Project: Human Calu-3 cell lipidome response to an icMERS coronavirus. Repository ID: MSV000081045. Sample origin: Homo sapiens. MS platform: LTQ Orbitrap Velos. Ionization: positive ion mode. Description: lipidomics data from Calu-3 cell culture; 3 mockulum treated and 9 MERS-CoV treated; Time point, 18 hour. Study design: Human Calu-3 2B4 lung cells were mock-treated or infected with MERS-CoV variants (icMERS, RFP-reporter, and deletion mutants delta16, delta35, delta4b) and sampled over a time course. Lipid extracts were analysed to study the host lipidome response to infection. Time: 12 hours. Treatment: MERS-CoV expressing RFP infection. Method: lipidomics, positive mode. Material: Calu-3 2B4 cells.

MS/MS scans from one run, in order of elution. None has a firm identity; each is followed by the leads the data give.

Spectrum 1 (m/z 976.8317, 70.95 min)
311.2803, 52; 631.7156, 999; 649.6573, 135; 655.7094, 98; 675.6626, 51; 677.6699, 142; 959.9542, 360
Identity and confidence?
Ion formula C63H110NO6+; adduct and structure open. A better scan would help confirm this.

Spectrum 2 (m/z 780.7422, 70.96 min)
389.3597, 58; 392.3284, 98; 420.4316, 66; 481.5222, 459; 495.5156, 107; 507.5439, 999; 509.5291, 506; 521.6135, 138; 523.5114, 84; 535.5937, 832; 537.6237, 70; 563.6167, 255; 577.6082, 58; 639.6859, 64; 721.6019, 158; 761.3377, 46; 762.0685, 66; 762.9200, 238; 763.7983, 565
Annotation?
Best ion formula, uncertain: C49H98NO5+.

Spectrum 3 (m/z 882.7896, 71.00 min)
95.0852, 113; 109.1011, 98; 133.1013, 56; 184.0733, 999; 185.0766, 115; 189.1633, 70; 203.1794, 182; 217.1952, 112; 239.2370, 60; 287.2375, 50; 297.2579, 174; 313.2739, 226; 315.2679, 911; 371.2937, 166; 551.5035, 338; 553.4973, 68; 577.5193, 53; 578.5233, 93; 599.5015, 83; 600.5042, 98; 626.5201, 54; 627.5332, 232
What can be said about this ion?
Fragments with one fitting formula: 133.1013 C10H13+, 109.1011 C8H13+, 95.0852 C7H11+.

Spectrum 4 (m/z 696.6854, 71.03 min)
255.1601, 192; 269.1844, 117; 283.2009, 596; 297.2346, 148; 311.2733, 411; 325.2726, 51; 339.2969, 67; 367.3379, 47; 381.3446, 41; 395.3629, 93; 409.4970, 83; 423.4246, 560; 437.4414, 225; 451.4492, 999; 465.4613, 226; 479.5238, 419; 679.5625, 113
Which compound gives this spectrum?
C44H90NO4+; most likely C44H86O4 as [M+NH4]+. No structure assigned.

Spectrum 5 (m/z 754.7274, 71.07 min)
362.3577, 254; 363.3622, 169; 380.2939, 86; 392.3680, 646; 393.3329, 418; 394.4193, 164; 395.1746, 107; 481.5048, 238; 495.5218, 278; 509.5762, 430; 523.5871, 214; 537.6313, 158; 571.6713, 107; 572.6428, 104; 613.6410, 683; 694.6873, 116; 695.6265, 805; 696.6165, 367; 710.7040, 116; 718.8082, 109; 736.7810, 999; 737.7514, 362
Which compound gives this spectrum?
Best ion formula, uncertain: C47H96NO5+. A better scan would help confirm this.

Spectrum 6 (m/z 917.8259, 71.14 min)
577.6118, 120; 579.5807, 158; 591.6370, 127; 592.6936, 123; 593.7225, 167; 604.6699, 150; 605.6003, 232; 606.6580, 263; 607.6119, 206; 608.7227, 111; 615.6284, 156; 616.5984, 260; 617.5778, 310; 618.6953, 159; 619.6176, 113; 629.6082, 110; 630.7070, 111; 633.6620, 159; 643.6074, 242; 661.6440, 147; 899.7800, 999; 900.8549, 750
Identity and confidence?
Best ion formula, uncertain: C57H109N2O6+. A better scan would help confirm this.

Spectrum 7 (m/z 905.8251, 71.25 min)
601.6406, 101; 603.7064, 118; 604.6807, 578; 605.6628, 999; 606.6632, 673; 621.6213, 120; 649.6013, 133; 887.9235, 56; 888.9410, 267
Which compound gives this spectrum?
Best ion formula, uncertain: C56H109N2O6+. Another ion of the same compound would help confirm this.

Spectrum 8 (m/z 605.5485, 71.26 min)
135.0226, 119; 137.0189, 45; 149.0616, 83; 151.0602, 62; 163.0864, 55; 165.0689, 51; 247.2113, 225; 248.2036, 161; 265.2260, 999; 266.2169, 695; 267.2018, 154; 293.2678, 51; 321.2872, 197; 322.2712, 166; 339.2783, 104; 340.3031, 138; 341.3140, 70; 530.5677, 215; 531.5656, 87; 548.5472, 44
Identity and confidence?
Ion formula C39H73O4+; adduct and structure open. A better scan would help confirm this. Much of the strong signal is not assigned to this ion.
